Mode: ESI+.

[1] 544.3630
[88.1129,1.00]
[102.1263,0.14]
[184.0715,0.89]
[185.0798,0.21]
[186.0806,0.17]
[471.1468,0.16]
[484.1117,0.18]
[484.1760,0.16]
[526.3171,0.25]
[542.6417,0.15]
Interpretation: Fragments with one fitting formula: 88.1129 C5H14N+. RT 1.0 min.

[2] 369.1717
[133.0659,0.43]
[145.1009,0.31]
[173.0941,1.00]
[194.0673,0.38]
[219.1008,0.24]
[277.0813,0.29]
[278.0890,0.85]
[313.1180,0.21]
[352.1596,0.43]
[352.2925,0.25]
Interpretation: Best ion formula, uncertain: C22H25O5+. This scan alone may not settle the call. RT 1.0 min.

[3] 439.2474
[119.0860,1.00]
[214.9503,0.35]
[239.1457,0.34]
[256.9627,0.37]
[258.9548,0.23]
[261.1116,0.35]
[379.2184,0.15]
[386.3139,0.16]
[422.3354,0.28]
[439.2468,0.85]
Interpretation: Best ion formula, uncertain: C27H35O5+. RT 1.1 min.

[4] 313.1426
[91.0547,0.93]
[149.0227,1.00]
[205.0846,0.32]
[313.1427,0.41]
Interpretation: [M+H]+ of C19H20O4; probably Benzyl butyl phthalate, CCCCOC(=O)c1ccccc1C(=O)OCc1ccccc1 or a near isomer. Class: Benzene and substituted derivatives. (p = 0.81). RT 1.1 min.
Structure candidates for C19H20O4 [M+H]+, most likely first: Benzyl butyl phthalate, CCCCOC(=O)c1ccccc1C(=O)OCc1ccccc1: 0.45; other: 0.55

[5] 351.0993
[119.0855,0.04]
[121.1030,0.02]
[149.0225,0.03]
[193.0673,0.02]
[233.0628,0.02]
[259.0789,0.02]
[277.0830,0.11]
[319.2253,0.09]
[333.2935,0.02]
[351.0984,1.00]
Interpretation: The ion is C19H20KO4+. This ion alone may not settle the call. RT 1.1 min.

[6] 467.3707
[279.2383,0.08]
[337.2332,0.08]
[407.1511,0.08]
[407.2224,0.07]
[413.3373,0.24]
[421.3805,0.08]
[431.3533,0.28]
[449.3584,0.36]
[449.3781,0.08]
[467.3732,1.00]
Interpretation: Best ion formula, uncertain: C28H51O5+. This scan alone may not settle the call. RT 1.1 min.

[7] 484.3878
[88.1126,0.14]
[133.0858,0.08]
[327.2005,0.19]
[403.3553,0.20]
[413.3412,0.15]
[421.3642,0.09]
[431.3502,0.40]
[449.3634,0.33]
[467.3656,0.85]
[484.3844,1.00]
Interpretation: Fragments with one fitting formula: 88.1126 C5H14N+. RT 1.1 min.

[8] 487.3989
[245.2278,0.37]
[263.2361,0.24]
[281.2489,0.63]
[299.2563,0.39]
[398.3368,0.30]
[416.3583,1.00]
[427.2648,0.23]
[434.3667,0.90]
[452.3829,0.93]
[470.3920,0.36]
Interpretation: Unassigned. RT 1.1 min.

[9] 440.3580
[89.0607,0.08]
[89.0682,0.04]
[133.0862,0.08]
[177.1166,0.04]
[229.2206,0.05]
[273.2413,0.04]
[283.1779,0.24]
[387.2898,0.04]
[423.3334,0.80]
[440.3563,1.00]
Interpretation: Precursor loses NH3 to 423.3334. C22H50NO7+; most likely C22H46O7 as [M+NH4]+. No structure assigned. Class: Organooxygen compounds. This scan alone may not settle the call. (p = 0.90). RT 1.2 min.
Structure candidates for C22H46O7 [M+NH4]+, most likely first: CCCCCCCCCCOCCOCCOCCOCCOCCOCCO: 0.43; CC(C)CCCCCCCOCCOCCOCCOCCOCCOCCO: 0.05; CCC(C)CCCCCCOCCOCCOCCOCCOCCOCCO (in silico): 0.03; other: 0.49

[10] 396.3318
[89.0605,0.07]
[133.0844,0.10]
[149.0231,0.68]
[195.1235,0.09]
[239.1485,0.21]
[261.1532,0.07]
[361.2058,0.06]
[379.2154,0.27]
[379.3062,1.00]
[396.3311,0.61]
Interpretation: Precursor loses NH3 to 379.3062. Fragments with one fitting formula: 89.0605 C4H9O2+. RT 1.2 min.

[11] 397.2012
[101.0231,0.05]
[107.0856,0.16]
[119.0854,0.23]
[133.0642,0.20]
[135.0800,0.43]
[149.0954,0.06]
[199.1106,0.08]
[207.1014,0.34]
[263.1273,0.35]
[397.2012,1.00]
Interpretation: Best ion formula, uncertain: C24H29O5+. (p = 0.58). RT 1.2 min.
Structure candidates for C24H30O6 [M+H-H2O]+, most likely first: Dimethyldibenzylidene sorbitol, Cc1ccc(C2OC3COC(c4ccc(C)c(C)c4)OC3C(C(O)CO)O2)cc1C: 0.10; Cc1cc(C)cc(C2OC3COC(c4cc(C)cc(C)c4)OC3C(C(O)CO)O2)c1: 0.03; other: 0.87

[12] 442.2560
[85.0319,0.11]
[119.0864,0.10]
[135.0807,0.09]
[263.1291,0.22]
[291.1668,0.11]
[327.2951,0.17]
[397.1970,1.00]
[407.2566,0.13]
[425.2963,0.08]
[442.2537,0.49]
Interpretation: Precursor loses C2H7N to 397.1970. Fragments with one fitting formula: 135.0807 C9H11O+, 119.0864 C9H11+. RT 1.2 min.

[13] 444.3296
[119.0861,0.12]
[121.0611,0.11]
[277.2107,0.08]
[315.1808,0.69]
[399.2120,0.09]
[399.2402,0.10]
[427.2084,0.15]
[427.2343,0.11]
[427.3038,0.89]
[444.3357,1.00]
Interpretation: Precursor loses NH3 to 427.3038. Fragments with one fitting formula: 119.0861 C9H11+. RT 1.2 min.

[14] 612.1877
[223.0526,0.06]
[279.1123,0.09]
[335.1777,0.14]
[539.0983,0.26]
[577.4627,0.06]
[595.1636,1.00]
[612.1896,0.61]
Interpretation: Precursor loses NH3 to 595.1636. Ranked ion formulas (unconfirmed): C23H38N3O12S2+, score 0.09. RT 1.2 min.

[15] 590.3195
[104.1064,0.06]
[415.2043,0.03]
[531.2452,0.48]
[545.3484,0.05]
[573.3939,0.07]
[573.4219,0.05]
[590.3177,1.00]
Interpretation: Precursor loses C3H9N to 531.2452. Likely the lipid LPC 22:6 (C30H50NO7P, [M+Na]+). (p = 0.72). RT 1.3 min.

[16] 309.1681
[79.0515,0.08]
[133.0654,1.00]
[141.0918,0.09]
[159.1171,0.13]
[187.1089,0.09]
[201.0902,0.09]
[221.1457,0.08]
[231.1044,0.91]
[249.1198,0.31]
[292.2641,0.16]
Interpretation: Best ion formula, uncertain: C17H25O5+. This scan alone may not settle the call. RT 1.3 min.

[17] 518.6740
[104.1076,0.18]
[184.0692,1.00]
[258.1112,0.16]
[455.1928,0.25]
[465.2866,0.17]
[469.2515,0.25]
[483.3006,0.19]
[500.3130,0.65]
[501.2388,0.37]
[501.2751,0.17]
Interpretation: Fragments with one fitting formula: 104.1076 C5H14NO+. RT 1.3 min.

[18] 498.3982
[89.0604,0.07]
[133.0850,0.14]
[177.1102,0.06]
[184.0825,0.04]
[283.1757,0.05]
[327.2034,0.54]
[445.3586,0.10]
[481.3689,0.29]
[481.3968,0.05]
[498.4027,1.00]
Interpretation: C25H56NO8+; most likely C25H52O8 as [M+NH4]+. No structure assigned. Class: Organooxygen compounds. This scan alone may not settle the call. (p = 0.84). RT 1.3 min.
Structure candidates for C25H52O8 [M+NH4]+, most likely first: CCCCCCCCCCCOCCOCCOCCOCCOCCOCCOCCO: 0.30; CCCCCCCCCC(C)OCCOCCOCCOCCOCCOCCOCCO (in silico): 0.05; other: 0.65

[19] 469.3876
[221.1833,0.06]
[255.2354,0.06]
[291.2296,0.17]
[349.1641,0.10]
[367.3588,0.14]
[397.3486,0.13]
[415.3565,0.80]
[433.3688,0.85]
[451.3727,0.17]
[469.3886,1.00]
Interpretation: Precursor loses 2 H2O to 433.3688, 3 H2O to 415.3565. Ranked ion formulas (unconfirmed): C28H53O5+, score 0.72. The first would be C28H52O5 as [M+H]+. RT 1.4 min.

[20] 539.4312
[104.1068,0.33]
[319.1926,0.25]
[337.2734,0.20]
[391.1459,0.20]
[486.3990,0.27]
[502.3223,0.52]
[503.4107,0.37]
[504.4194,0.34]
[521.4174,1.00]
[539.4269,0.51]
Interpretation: Precursor loses 2 H2O to 503.4107. Best ion formula, uncertain: C32H59O6+. This scan alone may not settle the call. RT 1.4 min.

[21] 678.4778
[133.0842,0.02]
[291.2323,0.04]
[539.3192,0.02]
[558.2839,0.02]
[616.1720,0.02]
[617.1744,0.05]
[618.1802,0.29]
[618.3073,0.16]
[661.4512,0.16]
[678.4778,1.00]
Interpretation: Precursor loses NH3 to 661.4512. The ion is C35H68NO11+. This scan alone may not settle the call. RT 1.4 min.

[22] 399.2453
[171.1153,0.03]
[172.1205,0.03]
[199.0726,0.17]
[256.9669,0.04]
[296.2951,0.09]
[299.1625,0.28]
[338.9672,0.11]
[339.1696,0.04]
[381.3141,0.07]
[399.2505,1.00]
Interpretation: Not annotated. RT 1.5 min.

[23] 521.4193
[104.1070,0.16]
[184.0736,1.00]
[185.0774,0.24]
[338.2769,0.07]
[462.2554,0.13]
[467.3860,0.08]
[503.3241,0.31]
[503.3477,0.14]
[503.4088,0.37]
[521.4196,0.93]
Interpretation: Precursor loses H2O to 503.4088. Fragments with one fitting formula: 104.1070 C5H14NO+. RT 1.6 min.

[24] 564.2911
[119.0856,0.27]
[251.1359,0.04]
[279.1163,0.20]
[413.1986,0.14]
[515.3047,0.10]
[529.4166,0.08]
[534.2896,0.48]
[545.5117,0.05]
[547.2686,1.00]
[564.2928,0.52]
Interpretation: Best ion formula, uncertain: C33H42NO7+. (p = 0.57). RT 1.6 min.

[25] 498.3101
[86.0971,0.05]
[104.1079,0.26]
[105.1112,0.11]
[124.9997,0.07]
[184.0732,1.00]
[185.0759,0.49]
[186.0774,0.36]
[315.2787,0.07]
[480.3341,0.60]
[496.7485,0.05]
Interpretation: Fragments with one fitting formula: 104.1079 C5H14NO+, 86.0971 C5H12N+. RT 1.6 min.

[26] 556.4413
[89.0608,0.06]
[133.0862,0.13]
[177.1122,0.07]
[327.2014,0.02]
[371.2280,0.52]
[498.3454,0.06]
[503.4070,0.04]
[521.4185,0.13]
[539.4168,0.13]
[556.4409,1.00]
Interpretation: Precursor loses NH3 to 539.4168. Assigned ions: 539.4168 C28H59O9+, 371.2280 C16H35O9+, 327.2014 C14H31O8+, 177.1122 C8H17O4+, 133.0862 C6H13O3+, 89.0608 C4H9O2+. [M+NH4]+ of C28H58O9; a weak lead is Octaethylene glycol monododecyl ether, CCCCCCCCCCCCOCCOCCOCCOCCOCCOCCOCCOCCO or something close to it. Class: Organooxygen compounds. (p = 0.60). RT 1.6 min.
Structure candidates for C28H58O9 [M+NH4]+, most likely first: Octaethylene glycol monododecyl ether, CCCCCCCCCCCCOCCOCCOCCOCCOCCOCCOCCOCCO: 0.60; CCCCCCCCCCC(C)OCCOCCOCCOCCOCCOCCOCCOCCO (in silico): 0.03; other: 0.37

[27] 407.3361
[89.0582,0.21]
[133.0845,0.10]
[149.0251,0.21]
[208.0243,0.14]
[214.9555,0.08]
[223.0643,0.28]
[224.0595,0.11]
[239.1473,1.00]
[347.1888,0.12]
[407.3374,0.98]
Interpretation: The ion is C22H47O6+. This scan alone may not settle the call. RT 1.8 min.

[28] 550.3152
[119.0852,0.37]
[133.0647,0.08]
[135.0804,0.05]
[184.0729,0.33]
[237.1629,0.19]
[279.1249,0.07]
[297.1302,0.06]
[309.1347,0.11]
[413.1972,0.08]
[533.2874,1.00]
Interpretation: Precursor loses NH3 to 533.2874. Fragments with one fitting formula: 119.0852 C9H11+. Ranked ion formulas (unconfirmed): C25H48N3O8S+, score 0.21. RT 1.8 min.

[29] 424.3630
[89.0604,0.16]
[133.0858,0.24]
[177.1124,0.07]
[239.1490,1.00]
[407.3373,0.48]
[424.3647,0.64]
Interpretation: Precursor loses NH3 to 407.3373. [M+NH4]+ of C22H46O6; probably Laureth-5, CCCCCCCCCCCCOCCOCCOCCOCCOCCO or a near isomer. (p = 0.78). RT 1.8 min.
Structure candidates for C22H46O6 [M+NH4]+, most likely first: Laureth-5, CCCCCCCCCCCCOCCOCCOCCOCCOCCO: 0.78; CCCCCCCCCCC(C)OCCOCCOCCOCCOCCO: 0.04; other: 0.18

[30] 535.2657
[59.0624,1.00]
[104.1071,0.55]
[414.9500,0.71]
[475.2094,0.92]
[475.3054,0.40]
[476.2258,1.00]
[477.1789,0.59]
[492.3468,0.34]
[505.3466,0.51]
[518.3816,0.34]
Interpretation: Fragments with one fitting formula: 104.1071 C5H14NO+. RT 1.8 min.

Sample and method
Sample metadata: method: reversed phase LC-QTOF; run type: pooled QC
Data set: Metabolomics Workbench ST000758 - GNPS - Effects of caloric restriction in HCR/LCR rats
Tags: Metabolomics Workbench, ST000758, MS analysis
